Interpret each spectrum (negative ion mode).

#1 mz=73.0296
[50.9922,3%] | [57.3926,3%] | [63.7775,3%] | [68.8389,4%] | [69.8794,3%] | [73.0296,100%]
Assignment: The ion is C3H5O2-. May be an in-source fragment. RT = 536 s Energy setting: 40.

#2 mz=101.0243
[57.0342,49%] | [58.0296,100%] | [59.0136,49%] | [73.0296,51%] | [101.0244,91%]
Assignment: The ion is C4H5O3-. RT = 1190 s Energy setting: 40.
Fragment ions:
  m/z 57.0342 C3H5O- (CO2 lost)
  m/z 59.0136 C2H3O2- (C2H2O lost)
  m/z 73.0296 C3H5O2- (CO lost)
  m/z 101.0244 C4H5O3- precursor

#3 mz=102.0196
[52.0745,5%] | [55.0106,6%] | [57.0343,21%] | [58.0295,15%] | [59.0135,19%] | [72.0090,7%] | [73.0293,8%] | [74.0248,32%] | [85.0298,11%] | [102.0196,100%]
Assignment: Tentatively N-formylglycine, O=CNCC(=O)O (C3H5NO3, [M-H]-). Class: Carboxylic acids and derivatives. RT = 704 s Energy setting: 40.
Ranked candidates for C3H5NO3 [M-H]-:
  N-formylglycine, O=CNCC(=O)O 0.70
  not listed 0.30
Fragment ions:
  m/z 58.0295 C2H4NO- (CO2 lost)
  m/z 59.0135 C2H3O2- (HNCO lost)
  m/z 72.0090 C2H2NO2- (CH2O lost)
  m/z 74.0248 C2H4NO2- (CO lost)
  m/z 102.0196 C3H4NO3- precursor

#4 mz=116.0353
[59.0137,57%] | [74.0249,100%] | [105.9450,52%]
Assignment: Ion C4H6NO3-, likely [M-H]- of C4H7NO3; structure open. The spectrum may be mixed. RT = 730 s Energy setting: 40.
Fragment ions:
  m/z 59.0137 C2H3O2- (C2H3NO lost)
  m/z 74.0249 C2H4NO2- (C2H2O lost)

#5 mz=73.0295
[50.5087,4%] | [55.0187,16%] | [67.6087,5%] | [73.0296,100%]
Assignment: Tentatively propionate, CCC(=O)O (C3H6O2, [M-H]-). This scan alone may not settle the call. RT = 490 s Energy setting: 40.
Ranked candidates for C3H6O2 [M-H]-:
  propionate, CCC(=O)O 0.53
  Hydroxyacetone, CC(=O)CO 0.12
  not listed 0.35
Fragment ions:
  m/z 55.0187 C3H3O- (H2O lost)
  m/z 73.0296 C3H5O2- precursor

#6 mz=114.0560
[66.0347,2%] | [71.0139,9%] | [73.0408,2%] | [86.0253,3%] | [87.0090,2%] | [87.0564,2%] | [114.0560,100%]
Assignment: Ion C5H8NO2-, likely [M-H]- of C5H9NO2; structure open. RT = 263 s Energy setting: 40.
Ranked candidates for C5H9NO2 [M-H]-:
  Proline, O=C(O)C1CCCN1 0.43
  4-methylazetidine-2-carboxylic acid, CC1CC(C(=O)O)N1 0.11
  3-aminocyclobutane-1-carboxylic acid, NC1CC(C(=O)O)C1 0.08
  1-methylazetidine-2-carboxylic acid, CN1CCC1C(=O)O 0.05
  2-(ethenylamino)propanoic acid, C=CNC(C)C(=O)O 0.03
  not listed 0.30
Fragment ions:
  m/z 66.0347 C4H4N- (CH4O2 lost)
  m/z 71.0139 C3H3O2- (C2H5N lost)
  m/z 86.0253 C3H4NO2- (C2H4 lost)
  m/z 114.0560 C5H8NO2- precursor

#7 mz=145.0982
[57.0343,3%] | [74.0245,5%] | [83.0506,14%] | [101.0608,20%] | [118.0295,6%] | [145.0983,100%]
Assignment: Ion C6H13N2O2-, likely [M-H]- of C6H14N2O2; structure open. RT = 862 s Energy setting: 40.
Fragment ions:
  m/z 57.0343 C3H5O- (C3H8N2O lost)
  m/z 74.0245 C2H4NO2- (C4H9N lost)
  m/z 83.0506 C5H7O- (CH6N2O lost)
  m/z 101.0608 C5H9O2- (CH4N2 lost)
  m/z 145.0983 C6H13N2O2- precursor

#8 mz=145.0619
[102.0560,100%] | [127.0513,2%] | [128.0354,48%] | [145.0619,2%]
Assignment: [M-H]- of C5H10N2O3, probably Glutamine, NC(=O)CCC(N)C(=O)O. Class: Carboxylic acids and derivatives. RT = 624 s Energy setting: 40.
Ranked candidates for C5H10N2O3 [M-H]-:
  Glutamine, NC(=O)CCC(N)C(=O)O 0.83
  not listed 0.17
Fragment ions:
  m/z 102.0560 C4H8NO2- (HNCO lost)
  m/z 128.0354 C5H6NO3- (NH3 lost)
  m/z 145.0619 C5H9N2O3- precursor

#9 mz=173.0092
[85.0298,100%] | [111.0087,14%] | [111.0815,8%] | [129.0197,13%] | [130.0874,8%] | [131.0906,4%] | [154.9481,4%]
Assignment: [M-H]- of C6H6O6; a weak lead is Aconitic acid, O=C(O)C=C(CC(=O)O)C(=O)O or something close to it. Class: Carboxylic acids and derivatives. RT = 542 s Energy setting: 40.
Ranked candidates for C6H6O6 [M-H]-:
  Aconitic acid, O=C(O)C=C(CC(=O)O)C(=O)O 0.39
  not listed 0.61
Fragment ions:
  m/z 85.0298 C4H5O2- (C2O4 lost)
  m/z 111.0087 C5H3O3- (CH2O3 lost)
  m/z 129.0197 C5H5O4- (CO2 lost)

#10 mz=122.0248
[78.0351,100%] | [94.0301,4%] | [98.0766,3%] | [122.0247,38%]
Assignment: Ion C6H4NO2-, likely [M-H]- of C6H5NO2; structure open. RT = 655 s Energy setting: 40.
Ranked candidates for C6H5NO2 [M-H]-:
  nicotinic acid, O=C(O)c1cccnc1 0.36
  Isonicotinic acid, O=C(O)c1ccncc1 0.03
  not listed 0.61
Fragment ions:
  m/z 78.0351 C5H4N- (CO2 lost)
  m/z 122.0247 C6H4NO2- precursor

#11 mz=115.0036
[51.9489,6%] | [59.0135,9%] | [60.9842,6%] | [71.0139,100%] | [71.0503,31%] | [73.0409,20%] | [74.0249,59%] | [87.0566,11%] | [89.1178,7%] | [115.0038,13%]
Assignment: Tentatively Fumaric acid, O=C(O)C=CC(=O)O (C4H4O4, [M-H]-). RT = 639 s Energy setting: 40.

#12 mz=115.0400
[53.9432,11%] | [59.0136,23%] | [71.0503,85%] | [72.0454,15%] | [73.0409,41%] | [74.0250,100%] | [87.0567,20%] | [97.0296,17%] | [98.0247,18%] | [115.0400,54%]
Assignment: The ion is C5H7O3-. RT = 1086 s Energy setting: 40.

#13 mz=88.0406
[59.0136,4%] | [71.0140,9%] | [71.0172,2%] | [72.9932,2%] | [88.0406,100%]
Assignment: Best ion formula, uncertain: C3H6NO2-. RT = 680 s Energy setting: 40.
Fragment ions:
  m/z 59.0136 C2H3O2- (CH3N lost)
  m/z 71.0140 C3H3O2- (NH3 lost)
  m/z 88.0406 C3H6NO2- precursor

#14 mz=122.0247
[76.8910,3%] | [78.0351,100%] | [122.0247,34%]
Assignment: Ion C6H4NO2-, likely [M-H]- of C6H5NO2; structure open. This scan alone may not settle the call. RT = 807 s Energy setting: 40.
Ranked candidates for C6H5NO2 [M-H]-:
  nicotinic acid, O=C(O)c1cccnc1 0.32
  Isonicotinic acid, O=C(O)c1ccncc1 0.09
  not listed 0.59
Fragment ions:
  m/z 78.0351 C5H4N- (CO2 lost)
  m/z 122.0247 C6H4NO2- precursor

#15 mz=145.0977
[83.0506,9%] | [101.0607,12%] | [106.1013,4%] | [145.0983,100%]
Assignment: Ion C6H13N2O2-, likely [M-H]- of C6H14N2O2; structure open. This scan alone may not settle the call. RT = 745 s Energy setting: 40.
Fragment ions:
  m/z 83.0506 C5H7O- (CH6N2O lost)
  m/z 101.0607 C5H9O2- (CH4N2 lost)
  m/z 145.0983 C6H13N2O2- precursor

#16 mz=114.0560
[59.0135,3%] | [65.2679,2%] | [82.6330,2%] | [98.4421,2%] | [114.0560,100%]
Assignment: The ion is C5H8NO2-. This scan alone may not settle the call. RT = 743 s Energy setting: 40.

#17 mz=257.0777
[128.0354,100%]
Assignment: The ion is C10H13N2O6-. This scan alone may not settle the call. RT = 465 s Energy setting: 40.
Fragment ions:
  m/z 128.0354 C5H6NO3-

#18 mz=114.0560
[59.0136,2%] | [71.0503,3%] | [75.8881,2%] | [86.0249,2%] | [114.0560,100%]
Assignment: Ion C5H8NO2-, likely [M-H]- of C5H9NO2; structure open. RT = 697 s Energy setting: 40.
Fragment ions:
  m/z 59.0136 C2H3O2- (C3H5N lost)
  m/z 71.0503 C4H7O- (HNCO lost)
  m/z 86.0249 C3H4NO2- (C2H4 lost)
  m/z 114.0560 C5H8NO2- precursor

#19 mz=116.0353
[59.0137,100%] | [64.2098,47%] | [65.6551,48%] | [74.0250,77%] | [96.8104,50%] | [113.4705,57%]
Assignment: Best ion formula, uncertain: C4H6NO3-. The spectrum may be mixed. RT = 1322 s Energy setting: 40.

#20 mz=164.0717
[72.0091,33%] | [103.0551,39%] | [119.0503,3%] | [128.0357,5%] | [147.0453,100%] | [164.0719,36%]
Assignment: [M-H]- of C9H11NO2, probably Phenylalanine, NC(Cc1ccccc1)C(=O)O. Class: Carboxylic acids and derivatives. RT = 450 s Energy setting: 40.
Ranked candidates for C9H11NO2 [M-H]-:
  Phenylalanine, NC(Cc1ccccc1)C(=O)O 0.73
  not listed 0.27
Fragment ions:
  m/z 72.0091 C2H2NO2- (C7H8 lost)
  m/z 103.0551 C8H7- (CH3NO2 lost)
  m/z 147.0453 C9H7O2- (NH3 lost)
  m/z 164.0719 C9H10NO2- precursor

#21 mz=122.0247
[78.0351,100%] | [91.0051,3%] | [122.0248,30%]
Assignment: Ion C6H4NO2-, likely [M-H]- of C6H5NO2; structure open. This scan alone may not settle the call. RT = 1157 s Energy setting: 40.
Ranked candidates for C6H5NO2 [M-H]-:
  nicotinic acid, O=C(O)c1cccnc1 0.37
  Isonicotinic acid, O=C(O)c1ccncc1 0.09
  not listed 0.54
Fragment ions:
  m/z 78.0351 C5H4N- (CO2 lost)
  m/z 122.0248 C6H4NO2- precursor

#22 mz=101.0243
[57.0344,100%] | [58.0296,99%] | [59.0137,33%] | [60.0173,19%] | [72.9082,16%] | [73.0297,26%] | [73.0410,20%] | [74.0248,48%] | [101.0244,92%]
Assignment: The ion is C4H5O3-. This scan alone may not settle the call. RT = 553 s Energy setting: 40.

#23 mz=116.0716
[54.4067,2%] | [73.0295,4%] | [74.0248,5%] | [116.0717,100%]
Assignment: The ion is C5H10NO2-. Class: Carboxylic acids and derivatives. RT = 439 s Energy setting: 40.
Fragment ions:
  m/z 73.0295 C3H5O2- (C2H5N lost)
  m/z 74.0248 C2H4NO2- (C3H6 lost)
  m/z 116.0717 C5H10NO2- precursor

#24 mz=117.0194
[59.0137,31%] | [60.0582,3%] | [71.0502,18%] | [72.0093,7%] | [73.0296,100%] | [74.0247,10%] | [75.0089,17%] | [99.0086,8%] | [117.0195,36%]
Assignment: Tentatively Succinic acid, O=C(O)CCC(=O)O (C4H6O4, [M-H]-). The spectrum may be mixed. RT = 778 s Energy setting: 40.
Ranked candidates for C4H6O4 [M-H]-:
  Succinic acid, O=C(O)CCC(=O)O 0.56
  not listed 0.44
Fragment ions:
  m/z 59.0137 C2H3O2- (C2H2O2 lost)
  m/z 73.0296 C3H5O2- (CO2 lost)
  m/z 75.0089 C2H3O3- (C2H2O lost)
  m/z 99.0086 C4H3O3- (H2O lost)
  m/z 117.0195 C4H5O4- precursor

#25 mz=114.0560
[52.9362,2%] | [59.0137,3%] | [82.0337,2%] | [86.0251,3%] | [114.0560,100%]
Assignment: Ion C5H8NO2-, likely [M-H]- of C5H9NO2; structure open. RT = 1011 s Energy setting: 40.
Fragment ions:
  m/z 59.0137 C2H3O2- (C3H5N lost)
  m/z 86.0251 C3H4NO2- (C2H4 lost)
  m/z 114.0560 C5H8NO2- precursor

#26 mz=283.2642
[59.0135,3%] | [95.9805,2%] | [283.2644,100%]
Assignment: Ion C18H35O2-, likely [M-H]- of C18H36O2; structure open. This scan alone may not settle the call. RT = 239 s Energy setting: 40.
Ranked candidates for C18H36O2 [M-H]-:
  Palmityl acetate, CCCCCCCCCCCCCCCCOC(C)=O 0.28
  not listed 0.72
Fragment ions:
  m/z 59.0135 C2H3O2-
  m/z 283.2644 C18H35O2- precursor

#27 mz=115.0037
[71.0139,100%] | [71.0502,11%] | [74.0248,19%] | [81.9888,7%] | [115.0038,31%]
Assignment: Tentatively Fumaric acid, O=C(O)C=CC(=O)O (C4H4O4, [M-H]-). This scan alone may not settle the call. RT = 547 s Energy setting: 40.
Ranked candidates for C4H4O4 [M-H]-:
  Fumaric acid, O=C(O)C=CC(=O)O 0.60
  5,5-dihydroxyfuran-2-one, O=C1C=CC(O)(O)O1 0.07
  3-hydroxy-4-oxobut-2-enoic acid, O=CC(O)=CC(=O)O 0.07
  not listed 0.26
Fragment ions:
  m/z 71.0139 C3H3O2- (CO2 lost)
  m/z 115.0038 C4H3O4- precursor

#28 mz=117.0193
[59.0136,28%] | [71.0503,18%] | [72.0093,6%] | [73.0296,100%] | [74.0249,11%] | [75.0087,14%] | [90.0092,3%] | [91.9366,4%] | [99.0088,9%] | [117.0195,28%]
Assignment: Tentatively Succinic acid, O=C(O)CCC(=O)O (C4H6O4, [M-H]-). The spectrum may be mixed. RT = 826 s Energy setting: 40.
Ranked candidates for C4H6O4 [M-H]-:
  Succinic acid, O=C(O)CCC(=O)O 0.56
  not listed 0.44
Fragment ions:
  m/z 59.0136 C2H3O2- (C2H2O2 lost)
  m/z 73.0296 C3H5O2- (CO2 lost)
  m/z 75.0087 C2H3O3- (C2H2O lost)
  m/z 99.0088 C4H3O3- (H2O lost)
  m/z 117.0195 C4H5O4- precursor

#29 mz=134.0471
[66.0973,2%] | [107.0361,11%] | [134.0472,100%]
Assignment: The ion is C5H4N5-. This scan alone may not settle the call. RT = 171 s Energy setting: 40.
Fragment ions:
  m/z 107.0361 C4H3N4- (HCN lost)
  m/z 134.0472 C5H4N5- precursor

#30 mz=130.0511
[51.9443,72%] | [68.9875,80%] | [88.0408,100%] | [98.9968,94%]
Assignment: Best ion formula, uncertain: C5H8NO3-. The spectrum may be mixed. RT = 196 s Energy setting: 40.

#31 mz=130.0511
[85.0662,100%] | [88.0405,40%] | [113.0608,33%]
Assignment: Best ion formula, uncertain: C5H8NO3-. The spectrum may be mixed. RT = 768 s Energy setting: 40.

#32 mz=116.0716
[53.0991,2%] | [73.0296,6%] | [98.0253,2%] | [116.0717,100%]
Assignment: The ion is C5H10NO2-. This scan alone may not settle the call. RT = 487 s Energy setting: 40.
Fragment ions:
  m/z 73.0296 C3H5O2- (C2H5N lost)
  m/z 116.0717 C5H10NO2- precursor

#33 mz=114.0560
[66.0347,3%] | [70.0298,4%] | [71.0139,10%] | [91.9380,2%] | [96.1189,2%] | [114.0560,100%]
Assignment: Ion C5H8NO2-, likely [M-H]- of C5H9NO2; structure open. RT = 638 s Energy setting: 40.
Fragment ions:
  m/z 66.0347 C4H4N- (CH4O2 lost)
  m/z 70.0298 C3H4NO- (C2H4O lost)
  m/z 71.0139 C3H3O2- (C2H5N lost)
  m/z 114.0560 C5H8NO2- precursor

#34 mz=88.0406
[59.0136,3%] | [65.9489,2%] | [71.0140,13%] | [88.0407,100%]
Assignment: Best ion formula, uncertain: C3H6NO2-. RT = 869 s Energy setting: 40.
Fragment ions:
  m/z 59.0136 C2H3O2- (CH3N lost)
  m/z 71.0140 C3H3O2- (NH3 lost)
  m/z 88.0407 C3H6NO2- precursor

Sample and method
Source: Mus musculus
MS platform: Thermo Q Exactive Orbitrap
Extract: 80% methanol
Material: T cells
Sample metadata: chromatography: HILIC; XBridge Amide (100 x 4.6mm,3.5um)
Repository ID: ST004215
